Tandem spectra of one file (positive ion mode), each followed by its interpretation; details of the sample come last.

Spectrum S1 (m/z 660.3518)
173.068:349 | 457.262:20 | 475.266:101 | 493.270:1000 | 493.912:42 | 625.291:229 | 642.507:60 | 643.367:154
The ion is C39H50NO8+. A better scan would help confirm this. It comes off at 698 s.

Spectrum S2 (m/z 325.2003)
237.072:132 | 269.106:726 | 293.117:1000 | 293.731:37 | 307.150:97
Tentative composition C18H29O5+. A better scan would help confirm this. Much of the strong signal is not assigned to this ion. It comes off at 709 s.

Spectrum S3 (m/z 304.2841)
97.101:9 (C7H13+) | 106.086:77 (C4H12NO2+) | 111.117:7 (C8H15+) | 118.086:34 (C5H12NO2+) | 120.066:8 (C4H10NO3+) | 122.081:37 (C4H12NO3+) | 198.193:5 | 256.263:54 (C16H34NO+ (CH4O2 lost)) | 286.274:144 (C17H36NO2+ (H2O lost)) | 304.285:1000 (C17H38NO3+ (precursor))
Tentatively N,N-bis(2-hydroxyethyl)tridecan-1-amine oxide, CCCCCCCCCCCCC[N+]([O-])(CCO)CCO or a related isomer (C17H37NO3, [M+H]+). Estimated probability 0.68. It comes off at 705 s.
Structure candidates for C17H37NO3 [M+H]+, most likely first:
  N,N-bis(2-hydroxyethyl)tridecan-1-amine oxide, CCCCCCCCCCCCC[N+]([O-])(CCO)CCO 0.68
  something else 0.32

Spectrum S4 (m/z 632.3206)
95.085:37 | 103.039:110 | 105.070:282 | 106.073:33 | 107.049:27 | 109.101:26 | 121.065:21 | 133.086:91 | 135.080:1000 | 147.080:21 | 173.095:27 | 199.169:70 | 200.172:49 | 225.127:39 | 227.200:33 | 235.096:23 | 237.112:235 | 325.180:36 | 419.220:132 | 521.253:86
Low-mass fragments fit 105.070 C8H9+, 103.039 C4H7O3+. Ranked ion formulas (unconfirmed): C37H46NO8+, score 0.37. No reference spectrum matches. It comes off at 707 s.

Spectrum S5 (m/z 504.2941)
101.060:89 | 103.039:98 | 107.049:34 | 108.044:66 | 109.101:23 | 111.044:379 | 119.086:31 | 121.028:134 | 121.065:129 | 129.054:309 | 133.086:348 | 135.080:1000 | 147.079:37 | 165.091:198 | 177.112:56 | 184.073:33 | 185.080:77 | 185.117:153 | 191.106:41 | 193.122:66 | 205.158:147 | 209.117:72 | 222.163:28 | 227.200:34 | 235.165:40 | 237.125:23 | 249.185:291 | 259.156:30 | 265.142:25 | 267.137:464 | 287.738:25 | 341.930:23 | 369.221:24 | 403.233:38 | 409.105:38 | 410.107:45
Ranked ion formulas (unconfirmed): C28H42NO7+, score 0.81. If C28H42NO7+: main product ions: 267.137 C18H19O2+, 249.185 C16H25O2+, 209.117 C12H17O3+, 205.158 C14H21O+, 193.122 C12H17O2+, 191.106 C12H15O2+, 185.117 C10H17O3+, 185.080 C9H13O4+, 165.091 C10H13O2+, 135.080 C9H11O+, 129.054 C6H9O3+, 121.065 C8H9O+, 121.028 C7H5O2+, 111.044 C6H7O2+, 103.039 C4H7O3+, 101.060 C5H9O2+. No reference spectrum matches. It comes off at 722 s.

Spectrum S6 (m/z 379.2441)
179.067:67 (C8H12NaO3+) | 261.146:102 (C14H22NaO3+) | 279.156:1000 (C14H24NaO4+) | 349.234:41 (C19H34NaO4+ (CH2O lost)) | 361.235:67 (C20H34NaO4+ (H2O lost)) | 379.245:623 (C20H36NaO5+ (precursor))
Tentative composition C20H36NaO5+. Estimated probability 0.60. It comes off at 721 s.

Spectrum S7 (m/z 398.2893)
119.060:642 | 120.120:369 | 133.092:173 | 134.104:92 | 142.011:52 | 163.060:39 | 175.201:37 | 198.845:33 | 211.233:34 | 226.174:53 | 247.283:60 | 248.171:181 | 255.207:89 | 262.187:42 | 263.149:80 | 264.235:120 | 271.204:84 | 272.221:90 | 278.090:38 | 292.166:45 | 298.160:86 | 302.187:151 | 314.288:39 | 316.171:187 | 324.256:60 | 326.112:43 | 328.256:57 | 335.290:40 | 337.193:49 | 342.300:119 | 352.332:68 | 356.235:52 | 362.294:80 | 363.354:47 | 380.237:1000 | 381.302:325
Tentative composition C22H40NO5+. A better scan would help confirm this. Much of the strong signal is not assigned to this ion. It comes off at 725 s.

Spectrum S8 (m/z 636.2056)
149.023:1000 (C8H5O3+) | 193.049:965 (C10H9O4+) | 199.075:104 (C13H11O2+) | 217.086:142 (C13H13O3+) | 235.096:27 | 261.112:80 (C15H17O4+) | 341.065:182 (C18H13O7+) | 359.075:152 (C18H15O8+) | 385.091:172 (C20H17O8+) | 453.153:26 | 533.107:87 (C28H21O11+) | 619.180:156 (C33H31O12+ (NH3 lost))
C33H34NO12+; most likely C33H30O12 as [M+NH4]+. No structure assigned. Estimated probability 0.87. It comes off at 720 s.

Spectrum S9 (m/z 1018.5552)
101.060:87 (C5H9O2+) | 111.044:355 (C6H7O2+) | 129.054:358 (C6H9O3+) | 147.065:70 (C6H11O4+) | 183.101:344 (C10H15O3+) | 201.112:1000 (C10H17O4+) | 221.081:28 | 255.159:219 (C14H23O4+) | 293.137:29 | 311.148:77 (C16H23O6+) | 329.160:113 (C16H25O7+) | 383.206:70 (C20H31O7+) | 401.216:191 (C20H33O8+)
C50H84NO20+; most likely C50H80O20 as [M+NH4]+. No structure assigned. Estimated probability 0.86. It comes off at 724 s.
Structure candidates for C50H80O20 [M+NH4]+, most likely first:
  O=C1CCCCC(=O)OCCCCOC(=O)CCCCC(=O)OCCCCOC(=O)CCCCC(=O)OCCCCOC(=O)CCCCC(=O)OCCCCOC(=O)CCCCC(=O)OCCCCO1 0.13
  something else 0.87

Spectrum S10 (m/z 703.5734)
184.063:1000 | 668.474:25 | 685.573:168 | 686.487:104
Tentative composition C39H80N2O6P+. It comes off at 709 s.

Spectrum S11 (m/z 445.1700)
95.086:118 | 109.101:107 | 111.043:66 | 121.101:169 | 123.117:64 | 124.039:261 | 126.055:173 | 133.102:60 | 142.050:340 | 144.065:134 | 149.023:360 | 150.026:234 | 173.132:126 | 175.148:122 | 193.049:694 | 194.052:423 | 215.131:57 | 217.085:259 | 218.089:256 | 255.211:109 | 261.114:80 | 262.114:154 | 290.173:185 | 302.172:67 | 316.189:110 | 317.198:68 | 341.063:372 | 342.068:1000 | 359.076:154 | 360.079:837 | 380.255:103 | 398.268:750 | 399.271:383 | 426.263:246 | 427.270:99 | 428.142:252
Low-mass fragments fit 173.132 C13H17+, 144.065 C6H10NO3+, 142.050 C6H8NO3+, 133.102 C10H13+, 124.039 C6H6NO2+, 123.117 C9H15+, 121.101 C9H13+, 109.101 C8H13+, 95.086 C7H11+. No confident formula. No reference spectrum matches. It comes off at 725 s.

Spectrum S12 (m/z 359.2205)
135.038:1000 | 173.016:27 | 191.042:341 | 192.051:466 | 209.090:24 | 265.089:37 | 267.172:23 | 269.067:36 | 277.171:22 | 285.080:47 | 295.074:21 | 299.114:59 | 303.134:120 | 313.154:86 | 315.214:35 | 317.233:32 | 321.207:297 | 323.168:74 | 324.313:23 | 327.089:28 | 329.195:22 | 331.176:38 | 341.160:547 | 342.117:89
Tentative composition C22H31O4+. A better scan would help confirm this. Much of the strong signal is not assigned to this ion. It comes off at 713 s.

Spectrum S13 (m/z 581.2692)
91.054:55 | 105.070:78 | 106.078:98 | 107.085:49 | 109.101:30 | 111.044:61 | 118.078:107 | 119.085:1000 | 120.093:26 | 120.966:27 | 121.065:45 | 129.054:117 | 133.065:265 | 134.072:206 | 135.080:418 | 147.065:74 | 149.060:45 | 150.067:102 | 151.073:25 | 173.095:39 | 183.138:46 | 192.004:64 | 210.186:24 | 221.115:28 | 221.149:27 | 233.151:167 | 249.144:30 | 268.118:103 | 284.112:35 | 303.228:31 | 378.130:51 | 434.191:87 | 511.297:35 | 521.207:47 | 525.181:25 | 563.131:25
Low-mass fragments fit 129.054 C6H9O3+, 119.085 C9H11+, 111.044 C6H7O2+, 105.070 C8H9+, 91.054 C7H7+. No confident formula. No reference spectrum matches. It comes off at 704 s.

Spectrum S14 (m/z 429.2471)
101.060:81 (C5H9O2+) | 111.044:366 (C6H7O2+) | 119.085:302 (C9H11+) | 129.055:299 (C6H9O3+) | 133.065:134 (C9H9O+) | 133.101:327 (C10H13+) | 147.065:89 (C6H11O4+) | 179.107:74 (C11H15O2+) | 197.117:148 (C11H17O3+) | 215.128:1000 (C11H19O4+) | 283.190:91 (C16H27O4+) | 301.200:41 (C16H29O5+) | 355.201:51 | 429.248:589 (C22H37O8+ (precursor))
Tentative composition C22H37O8+. This ion alone may not settle the call. Estimated probability 0.68. It comes off at 701 s.

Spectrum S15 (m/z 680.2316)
101.060:22 | 103.075:70 (C5H11O2+) | 111.044:67 (C6H7O2+) | 129.054:70 (C6H9O3+) | 133.086:27 | 135.080:45 (C9H11O+) | 149.023:803 (C8H5O3+) | 173.096:165 (C12H13O+) | 181.065:20 | 184.073:31 | 185.080:21 | 185.117:45 (C10H17O3+) | 193.049:1000 (C10H9O4+) | 199.075:128 (C13H11O2+) | 209.117:45 (C12H17O3+) | 217.086:96 (C13H13O3+) | 235.096:120 (C13H15O4+) | 237.075:62 (C12H13O5+) | 255.086:52 (C12H15O6+) | 259.154:71 (C13H23O5+) | 261.112:85 (C15H17O4+) | 305.154:26 | 311.185:50 (C17H27O5+) | 341.065:120 (C18H13O7+) | 359.076:108 (C18H15O8+) | 385.091:253 (C20H17O8+) | 429.117:164 (C22H21O9+) | 453.154:23 | 533.108:29 | 577.133:168 (C30H25O12+) | 619.181:64 (C33H31O12+ (C2H7NO lost)) | 663.206:580 (C35H35O13+ (NH3 lost))
C35H38NO13+; most likely C35H34O13 as [M+NH4]+. No structure assigned. Estimated probability 0.78. It comes off at 703 s.

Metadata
Organism: Homo sapiens
Mass spectrometer: LTQ Orbitrap Velos
Preparation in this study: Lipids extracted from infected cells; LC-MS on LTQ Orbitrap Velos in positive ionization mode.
Time: 48 h post-infection
Strain: 2B4
Method: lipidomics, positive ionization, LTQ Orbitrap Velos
Material: cells
Treatment: icSARS-CoV delta ORF6 mutant infection
Dose: MOI 5
Dataset: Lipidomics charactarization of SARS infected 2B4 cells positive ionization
Tags: proteomics
